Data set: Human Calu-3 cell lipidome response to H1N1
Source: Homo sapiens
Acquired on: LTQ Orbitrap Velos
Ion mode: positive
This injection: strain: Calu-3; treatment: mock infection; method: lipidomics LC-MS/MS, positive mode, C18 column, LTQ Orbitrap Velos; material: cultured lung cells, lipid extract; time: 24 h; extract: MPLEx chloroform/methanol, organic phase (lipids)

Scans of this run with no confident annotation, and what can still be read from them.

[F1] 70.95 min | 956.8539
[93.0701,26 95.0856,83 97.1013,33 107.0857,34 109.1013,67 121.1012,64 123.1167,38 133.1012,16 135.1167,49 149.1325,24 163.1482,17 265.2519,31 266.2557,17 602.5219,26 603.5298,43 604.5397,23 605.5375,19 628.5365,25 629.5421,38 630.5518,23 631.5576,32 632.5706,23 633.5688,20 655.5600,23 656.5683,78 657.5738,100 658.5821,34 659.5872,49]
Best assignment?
Tentative composition C61H112NO6+. The selected precursor is its M+2 isotope peak.

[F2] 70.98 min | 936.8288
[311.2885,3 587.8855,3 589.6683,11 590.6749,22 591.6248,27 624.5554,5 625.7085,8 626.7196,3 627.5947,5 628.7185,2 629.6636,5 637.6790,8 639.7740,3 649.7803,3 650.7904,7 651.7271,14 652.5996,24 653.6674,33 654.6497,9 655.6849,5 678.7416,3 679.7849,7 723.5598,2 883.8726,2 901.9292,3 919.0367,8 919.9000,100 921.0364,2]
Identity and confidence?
Tentative composition C61H108NO5+. The selected precursor is its M+2 isotope peak.

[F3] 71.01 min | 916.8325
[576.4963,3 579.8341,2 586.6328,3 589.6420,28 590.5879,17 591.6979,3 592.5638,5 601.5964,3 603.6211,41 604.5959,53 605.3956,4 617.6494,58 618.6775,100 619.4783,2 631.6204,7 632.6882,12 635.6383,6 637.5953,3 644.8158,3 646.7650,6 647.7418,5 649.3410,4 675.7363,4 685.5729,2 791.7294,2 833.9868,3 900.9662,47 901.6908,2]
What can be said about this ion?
Tentative composition C58H110NO6+.

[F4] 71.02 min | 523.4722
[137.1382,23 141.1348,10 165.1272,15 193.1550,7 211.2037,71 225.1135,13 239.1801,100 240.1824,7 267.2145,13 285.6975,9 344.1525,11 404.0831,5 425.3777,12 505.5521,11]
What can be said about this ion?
Ion formula C33H63O4+; adduct and structure open. This scan alone may not settle the call.

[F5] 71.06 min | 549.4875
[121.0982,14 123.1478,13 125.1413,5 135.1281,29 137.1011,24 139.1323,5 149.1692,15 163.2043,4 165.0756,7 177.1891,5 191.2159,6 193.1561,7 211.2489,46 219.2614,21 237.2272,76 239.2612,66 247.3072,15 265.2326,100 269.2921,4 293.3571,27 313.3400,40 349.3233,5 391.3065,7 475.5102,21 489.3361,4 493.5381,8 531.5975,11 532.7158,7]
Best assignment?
Ion formula C35H65O4+; adduct and structure open. This scan alone may not settle the call.

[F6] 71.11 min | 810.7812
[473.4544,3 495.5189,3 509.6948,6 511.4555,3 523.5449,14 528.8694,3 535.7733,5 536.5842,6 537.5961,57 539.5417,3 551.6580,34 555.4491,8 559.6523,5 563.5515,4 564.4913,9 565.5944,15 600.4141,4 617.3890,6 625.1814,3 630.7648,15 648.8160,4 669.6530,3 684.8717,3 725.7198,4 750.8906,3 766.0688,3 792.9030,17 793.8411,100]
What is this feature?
Tentative composition C51H102NO5+. The selected precursor is its M+2 isotope peak.

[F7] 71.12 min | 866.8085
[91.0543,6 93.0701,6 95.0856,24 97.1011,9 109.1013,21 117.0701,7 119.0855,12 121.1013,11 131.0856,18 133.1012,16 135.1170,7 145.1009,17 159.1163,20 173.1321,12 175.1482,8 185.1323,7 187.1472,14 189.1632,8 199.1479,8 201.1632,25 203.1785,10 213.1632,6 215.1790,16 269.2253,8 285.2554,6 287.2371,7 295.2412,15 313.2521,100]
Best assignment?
By mass alone: 173.1321 C13H17+, 159.1163 C12H15+, 145.1009 C11H13+, 135.1170 C10H15+, 133.1012 C10H13+, 131.0856 C10H11+, 121.1013 C9H13+, 119.0855 C9H11+, 117.0701 C9H9+, 109.1013 C8H13+, 97.1011 C7H13+, 95.0856 C7H11+, 93.0701 C7H9+, 91.0543 C7H7+. No confident formula. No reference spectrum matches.

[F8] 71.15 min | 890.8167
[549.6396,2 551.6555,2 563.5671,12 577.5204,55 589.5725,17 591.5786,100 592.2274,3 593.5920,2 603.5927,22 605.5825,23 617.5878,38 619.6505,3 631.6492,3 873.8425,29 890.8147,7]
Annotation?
Ion formula C56H108NO6+; adduct and structure open.

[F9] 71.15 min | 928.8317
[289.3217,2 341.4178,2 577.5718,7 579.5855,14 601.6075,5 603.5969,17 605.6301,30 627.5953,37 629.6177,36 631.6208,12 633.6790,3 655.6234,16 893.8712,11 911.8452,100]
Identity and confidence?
Tentative composition C59H110NO6+.

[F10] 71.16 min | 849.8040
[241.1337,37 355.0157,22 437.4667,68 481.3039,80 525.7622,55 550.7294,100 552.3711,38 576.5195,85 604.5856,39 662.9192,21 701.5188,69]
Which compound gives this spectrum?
Tentative composition C53H105N2O5+. Another ion of the same compound would help confirm this.

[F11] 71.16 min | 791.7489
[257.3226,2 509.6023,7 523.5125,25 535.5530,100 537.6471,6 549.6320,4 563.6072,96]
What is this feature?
Tentative composition C51H99O5+. This scan alone may not settle the call.

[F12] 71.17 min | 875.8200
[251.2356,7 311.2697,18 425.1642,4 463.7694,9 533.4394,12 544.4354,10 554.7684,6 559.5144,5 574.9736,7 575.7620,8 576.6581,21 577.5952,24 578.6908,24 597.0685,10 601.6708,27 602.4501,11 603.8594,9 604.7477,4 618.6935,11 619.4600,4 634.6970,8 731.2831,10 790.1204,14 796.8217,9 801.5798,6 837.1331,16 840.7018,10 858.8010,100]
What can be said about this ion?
Tentative composition C55H107N2O5+. Another ion of the same compound would help confirm this.

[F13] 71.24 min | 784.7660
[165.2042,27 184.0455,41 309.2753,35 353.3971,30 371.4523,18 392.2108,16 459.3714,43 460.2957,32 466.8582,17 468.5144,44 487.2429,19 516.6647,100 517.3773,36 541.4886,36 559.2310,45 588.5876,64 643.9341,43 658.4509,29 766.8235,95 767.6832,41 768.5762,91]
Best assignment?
Tentative composition C49H100NO5+. The selected precursor is its M+2 isotope peak.

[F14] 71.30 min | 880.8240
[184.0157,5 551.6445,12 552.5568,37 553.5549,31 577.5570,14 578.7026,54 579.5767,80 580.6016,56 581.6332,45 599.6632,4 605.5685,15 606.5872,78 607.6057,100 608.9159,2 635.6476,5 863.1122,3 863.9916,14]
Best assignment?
Tentative composition C55H108NO6+. The selected precursor is its M+2 isotope peak.

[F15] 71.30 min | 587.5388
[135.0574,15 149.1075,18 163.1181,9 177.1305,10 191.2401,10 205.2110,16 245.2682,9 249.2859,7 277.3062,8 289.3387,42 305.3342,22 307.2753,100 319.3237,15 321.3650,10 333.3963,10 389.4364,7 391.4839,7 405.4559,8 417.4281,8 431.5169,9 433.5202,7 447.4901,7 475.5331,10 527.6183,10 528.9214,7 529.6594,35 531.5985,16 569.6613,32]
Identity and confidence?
By mass alone: 149.1075 C9H13N2+. No confident formula. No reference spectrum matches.

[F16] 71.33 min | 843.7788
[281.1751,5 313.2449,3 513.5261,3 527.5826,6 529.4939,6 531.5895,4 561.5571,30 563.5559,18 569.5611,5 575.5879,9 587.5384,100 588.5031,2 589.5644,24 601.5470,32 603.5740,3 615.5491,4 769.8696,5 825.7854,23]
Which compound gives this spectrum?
C55H103O5+; most likely C55H102O5 as [M+H]+. No structure assigned.

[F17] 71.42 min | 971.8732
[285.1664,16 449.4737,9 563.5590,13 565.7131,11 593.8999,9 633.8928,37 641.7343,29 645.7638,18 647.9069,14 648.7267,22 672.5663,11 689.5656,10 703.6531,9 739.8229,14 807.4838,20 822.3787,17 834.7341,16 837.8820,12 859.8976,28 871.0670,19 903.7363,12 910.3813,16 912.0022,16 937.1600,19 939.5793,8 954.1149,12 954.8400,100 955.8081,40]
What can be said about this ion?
Ion formula C61H115N2O6+; adduct and structure open. Another ion of the same compound would help confirm this.

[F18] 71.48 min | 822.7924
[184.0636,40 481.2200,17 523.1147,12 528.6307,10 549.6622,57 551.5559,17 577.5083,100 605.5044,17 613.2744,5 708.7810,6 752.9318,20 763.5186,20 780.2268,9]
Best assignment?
Tentative composition C52H104NO5+. This scan alone may not settle the call.

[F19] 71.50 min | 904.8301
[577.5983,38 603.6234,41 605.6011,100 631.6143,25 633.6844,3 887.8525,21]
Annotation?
Ion formula C57H110NO6+; adduct and structure open. This scan alone may not settle the call.
